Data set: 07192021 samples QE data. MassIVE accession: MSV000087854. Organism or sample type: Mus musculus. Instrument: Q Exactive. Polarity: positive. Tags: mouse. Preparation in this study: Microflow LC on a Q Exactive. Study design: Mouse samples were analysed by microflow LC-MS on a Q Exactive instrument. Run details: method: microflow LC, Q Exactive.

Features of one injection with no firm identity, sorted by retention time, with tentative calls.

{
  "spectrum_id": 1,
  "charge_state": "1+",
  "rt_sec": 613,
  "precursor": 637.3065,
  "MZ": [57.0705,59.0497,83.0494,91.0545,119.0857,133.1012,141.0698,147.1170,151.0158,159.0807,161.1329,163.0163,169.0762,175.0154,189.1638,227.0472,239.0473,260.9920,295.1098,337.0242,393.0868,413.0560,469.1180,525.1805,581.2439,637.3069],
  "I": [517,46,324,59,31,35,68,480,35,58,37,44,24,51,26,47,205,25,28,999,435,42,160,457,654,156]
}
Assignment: Losses from the precursor: C4H8 to 581.2439. Fragments: 581.2439 C29H43O8P2+, 337.0242 C11H15O8P2+, 147.1170 C11H15+, 57.0705 C4H9+. Tentative composition C33H51O8P2+. Estimated probability 0.66.
Candidates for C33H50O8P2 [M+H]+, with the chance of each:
  CC(C)(C)c1ccc(OP2(=O)OCC3(CO2)COP(=O)(Oc2ccc(C(C)(C)C)cc2C(C)(C)C)OC3)c(C(C)(C)C)c1, p=0.49
  none of these, p=0.51

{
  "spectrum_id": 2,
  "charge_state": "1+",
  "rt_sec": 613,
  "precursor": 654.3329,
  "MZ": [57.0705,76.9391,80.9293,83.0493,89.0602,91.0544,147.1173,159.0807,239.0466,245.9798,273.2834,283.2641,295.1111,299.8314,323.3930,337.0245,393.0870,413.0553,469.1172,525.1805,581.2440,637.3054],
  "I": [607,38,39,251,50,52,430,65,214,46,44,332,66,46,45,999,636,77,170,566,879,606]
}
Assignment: Losses from the precursor: NH3 to 637.3054. Main product ions: 581.2440 C29H43O8P2+, 337.0245 C11H15O8P2+. Tentative composition C33H54NO8P2+. Estimated probability 0.79.
Candidates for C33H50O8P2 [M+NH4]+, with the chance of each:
  CC(C)(C)c1ccc(OP2(=O)OCC3(CO2)COP(=O)(Oc2ccc(C(C)(C)C)cc2C(C)(C)C)OC3)c(C(C)(C)C)c1, p=0.51
  none of these, p=0.49

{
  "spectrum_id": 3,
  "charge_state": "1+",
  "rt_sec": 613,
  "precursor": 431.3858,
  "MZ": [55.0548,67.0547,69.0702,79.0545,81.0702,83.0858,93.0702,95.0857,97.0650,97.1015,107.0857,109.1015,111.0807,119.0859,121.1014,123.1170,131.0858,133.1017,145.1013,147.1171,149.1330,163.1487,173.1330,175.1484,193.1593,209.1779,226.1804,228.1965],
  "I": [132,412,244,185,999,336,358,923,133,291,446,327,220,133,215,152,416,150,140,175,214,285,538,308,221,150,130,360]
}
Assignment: Ranked ion formulas (unconfirmed): C24H51N2O4+ 0.25.

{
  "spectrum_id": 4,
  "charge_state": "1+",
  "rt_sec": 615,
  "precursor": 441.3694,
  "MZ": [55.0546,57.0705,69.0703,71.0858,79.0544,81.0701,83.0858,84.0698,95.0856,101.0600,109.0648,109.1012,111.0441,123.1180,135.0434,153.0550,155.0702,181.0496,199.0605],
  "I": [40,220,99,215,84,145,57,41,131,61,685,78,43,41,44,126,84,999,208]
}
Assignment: Unassigned.

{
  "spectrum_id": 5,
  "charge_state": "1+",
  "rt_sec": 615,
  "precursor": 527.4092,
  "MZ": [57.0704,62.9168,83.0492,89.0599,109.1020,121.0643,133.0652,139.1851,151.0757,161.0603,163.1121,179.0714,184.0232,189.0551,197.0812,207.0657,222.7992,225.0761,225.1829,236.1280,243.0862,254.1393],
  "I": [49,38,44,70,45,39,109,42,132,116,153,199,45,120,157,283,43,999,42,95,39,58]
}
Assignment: Not annotated.

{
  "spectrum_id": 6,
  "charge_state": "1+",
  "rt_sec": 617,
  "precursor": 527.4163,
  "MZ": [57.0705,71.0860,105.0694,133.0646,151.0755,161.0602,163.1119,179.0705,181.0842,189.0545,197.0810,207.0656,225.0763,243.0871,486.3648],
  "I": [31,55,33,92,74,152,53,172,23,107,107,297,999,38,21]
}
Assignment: Not annotated.

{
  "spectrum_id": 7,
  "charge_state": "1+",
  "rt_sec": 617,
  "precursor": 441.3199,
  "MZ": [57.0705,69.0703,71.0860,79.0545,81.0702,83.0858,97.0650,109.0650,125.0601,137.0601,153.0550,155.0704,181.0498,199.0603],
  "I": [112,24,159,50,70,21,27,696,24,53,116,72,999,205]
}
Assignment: Fragment formulas: 199.0603 C9H11O5+, 181.0498 C9H9O4+, 153.0550 C8H9O3+, 109.0650 C7H9O+, 71.0860 C5H11+, 57.0705 C4H9+. Tentative composition C25H45O6+. Estimated probability 0.59.
Candidates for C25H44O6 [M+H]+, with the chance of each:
  3,4-bis(2-ethylhexoxycarbonyl)cyclohexane-1-carboxylic acid, CCCCC(CC)COC(=O)C1CCC(C(=O)O)CC1C(=O)OCC(CC)CCCC, p=0.09
  3,5-bis(2-ethylhexoxycarbonyl)cyclohexane-1-carboxylic acid, CCCCC(CC)COC(=O)C1CC(C(=O)O)CC(C(=O)OCC(CC)CCCC)C1, p=0.05
  2,5-bis(2-ethylhexoxycarbonyl)cyclohexane-1-carboxylic acid, CCCCC(CC)COC(=O)C1CCC(C(=O)OCC(CC)CCCC)C(C(=O)O)C1, p=0.05
  CC(C)CCCCCOC(=O)C1CCC(C(=O)O)CC1C(=O)OCCCCCC(C)C, p=0.04
  3,4-bis(octoxycarbonyl)cyclohexane-1-carboxylic acid, CCCCCCCCOC(=O)C1CCC(C(=O)O)CC1C(=O)OCCCCCCCC, p=0.03
  none of these, p=0.74

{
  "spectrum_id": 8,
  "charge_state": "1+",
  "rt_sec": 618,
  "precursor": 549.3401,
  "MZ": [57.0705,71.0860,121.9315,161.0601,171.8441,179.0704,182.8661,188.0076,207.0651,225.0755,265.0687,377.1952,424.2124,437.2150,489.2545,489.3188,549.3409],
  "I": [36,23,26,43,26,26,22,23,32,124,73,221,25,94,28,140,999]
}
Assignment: Losses from the precursor: C2H4O2 to 489.3188. Ranked ion formulas (unconfirmed): C29H50NaO8+ 0.53. Top candidate: [M+Na]+ of C29H50O8. Assuming C29H50NaO8+: peaks explained: 489.3188 C27H46NaO6+, 437.2150 C21H34NaO8+, 377.1952 C19H30NaO6+, 225.0755 C11H13O5+.

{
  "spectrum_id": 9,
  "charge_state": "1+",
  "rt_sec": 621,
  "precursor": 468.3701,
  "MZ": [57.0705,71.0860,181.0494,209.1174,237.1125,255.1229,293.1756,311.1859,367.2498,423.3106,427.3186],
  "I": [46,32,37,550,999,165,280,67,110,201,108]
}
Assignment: Ranked ion formulas (unconfirmed): C27H50NO5+ 0.63. Assuming C27H50NO5+: fragment formulas: 423.3106 C25H43O5+, 255.1229 C13H19O5+, 237.1125 C13H17O4+, 209.1174 C12H17O3+.

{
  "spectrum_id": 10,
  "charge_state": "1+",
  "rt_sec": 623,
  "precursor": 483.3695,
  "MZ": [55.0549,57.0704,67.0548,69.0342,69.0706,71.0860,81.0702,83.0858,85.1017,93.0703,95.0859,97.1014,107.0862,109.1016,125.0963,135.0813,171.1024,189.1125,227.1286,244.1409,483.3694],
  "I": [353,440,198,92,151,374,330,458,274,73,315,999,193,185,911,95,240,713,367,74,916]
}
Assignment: Ranked ion formulas (unconfirmed): C28H51O6+ 0.77. Top candidate: [M+H]+ of C28H50O6.

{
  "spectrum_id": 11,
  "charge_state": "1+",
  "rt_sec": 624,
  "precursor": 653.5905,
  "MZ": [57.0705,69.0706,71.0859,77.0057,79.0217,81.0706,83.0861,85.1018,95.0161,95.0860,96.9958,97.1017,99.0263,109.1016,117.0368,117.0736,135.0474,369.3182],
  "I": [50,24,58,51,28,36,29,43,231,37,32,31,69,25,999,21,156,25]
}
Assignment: Ranked ion formulas (unconfirmed): C41H81O3S+ 0.28.

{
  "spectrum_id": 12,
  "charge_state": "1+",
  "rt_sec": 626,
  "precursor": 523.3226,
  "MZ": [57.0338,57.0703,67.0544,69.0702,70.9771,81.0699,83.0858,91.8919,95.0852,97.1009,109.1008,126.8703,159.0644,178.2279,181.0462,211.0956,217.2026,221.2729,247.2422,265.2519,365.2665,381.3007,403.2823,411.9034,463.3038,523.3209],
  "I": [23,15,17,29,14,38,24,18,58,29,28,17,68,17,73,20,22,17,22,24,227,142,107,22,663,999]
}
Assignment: Unknown.

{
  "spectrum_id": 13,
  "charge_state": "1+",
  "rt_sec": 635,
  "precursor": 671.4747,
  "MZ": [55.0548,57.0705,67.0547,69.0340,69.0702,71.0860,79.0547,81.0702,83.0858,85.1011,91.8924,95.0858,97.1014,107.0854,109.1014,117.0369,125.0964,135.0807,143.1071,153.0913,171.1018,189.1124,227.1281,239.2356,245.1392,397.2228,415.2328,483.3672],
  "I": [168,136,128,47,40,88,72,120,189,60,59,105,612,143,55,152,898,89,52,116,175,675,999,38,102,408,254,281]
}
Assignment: Peaks explained: 227.1281 C12H19O4+, 125.0964 C8H13O+. Tentative composition C37H67O10+.

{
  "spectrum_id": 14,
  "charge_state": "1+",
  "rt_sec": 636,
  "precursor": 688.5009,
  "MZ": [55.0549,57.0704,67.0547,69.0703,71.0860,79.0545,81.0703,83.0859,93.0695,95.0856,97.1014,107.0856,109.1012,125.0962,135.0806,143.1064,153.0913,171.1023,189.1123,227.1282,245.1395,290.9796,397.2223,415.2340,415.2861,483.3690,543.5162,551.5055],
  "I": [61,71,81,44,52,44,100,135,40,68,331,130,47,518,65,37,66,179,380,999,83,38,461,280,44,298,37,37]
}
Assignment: Tentative composition C37H70NO10+.

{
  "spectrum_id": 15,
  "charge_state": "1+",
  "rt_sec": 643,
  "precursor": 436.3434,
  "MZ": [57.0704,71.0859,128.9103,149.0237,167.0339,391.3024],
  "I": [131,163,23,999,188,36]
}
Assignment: Fragment formulas: 167.0339 C8H7O4+, 149.0237 C8H5O3+. C26H46NO4+; most likely C26H42O4 as [M+NH4]+. No structure assigned. Estimated probability 0.93.
Candidates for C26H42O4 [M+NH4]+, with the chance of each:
  Dinonyl phthalate, CCCCCCCCCOC(=O)c1ccccc1C(=O)OCCCCCCCCC, p=0.11
  Octyl decyl phthalate, CCCCCCCCCCOC(=O)c1ccccc1C(=O)OCCCCCCCC, p=0.05
  1-O-heptyl 2-O-undecyl benzene-1,2-dicarboxylate, CCCCCCCCCCCOC(=O)c1ccccc1C(=O)OCCCCCCC, p=0.04
  bis(2-ethylheptyl) benzene-1,2-dicarboxylate, CCCCCC(CC)COC(=O)c1ccccc1C(=O)OCC(CC)CCCCC, p=0.03
  none of these, p=0.77

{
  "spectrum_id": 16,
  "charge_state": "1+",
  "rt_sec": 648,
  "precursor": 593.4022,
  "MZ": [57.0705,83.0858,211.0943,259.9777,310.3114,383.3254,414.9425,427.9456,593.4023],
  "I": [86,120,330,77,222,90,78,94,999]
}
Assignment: Unassigned.

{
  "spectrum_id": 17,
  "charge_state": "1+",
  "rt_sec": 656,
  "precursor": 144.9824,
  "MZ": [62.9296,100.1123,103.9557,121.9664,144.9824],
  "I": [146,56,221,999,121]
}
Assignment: Likely inorganic or metal-containing ion. Estimated probability 0.80.

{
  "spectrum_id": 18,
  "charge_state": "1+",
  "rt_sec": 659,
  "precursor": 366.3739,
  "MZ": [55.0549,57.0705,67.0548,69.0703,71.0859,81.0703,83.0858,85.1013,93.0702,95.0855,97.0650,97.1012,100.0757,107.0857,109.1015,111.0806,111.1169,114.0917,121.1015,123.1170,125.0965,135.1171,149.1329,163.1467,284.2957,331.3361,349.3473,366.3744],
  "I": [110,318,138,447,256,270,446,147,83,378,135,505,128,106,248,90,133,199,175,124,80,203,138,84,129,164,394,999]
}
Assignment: Losses from the precursor: NH3 to 349.3473, H2O + NH3 to 331.3361. Fragments: 349.3473 C24H45O+, 97.1012 C7H13+, 83.0858 C6H11+, 69.0703 C5H9+. C24H48NO+; most likely C24H47NO as [M+H]+. No structure assigned. Estimated probability 0.95.

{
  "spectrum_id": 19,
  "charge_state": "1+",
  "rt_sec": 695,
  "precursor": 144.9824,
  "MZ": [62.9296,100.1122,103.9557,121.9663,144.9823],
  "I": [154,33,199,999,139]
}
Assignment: Likely inorganic or metal-containing ion. Estimated probability 0.80.
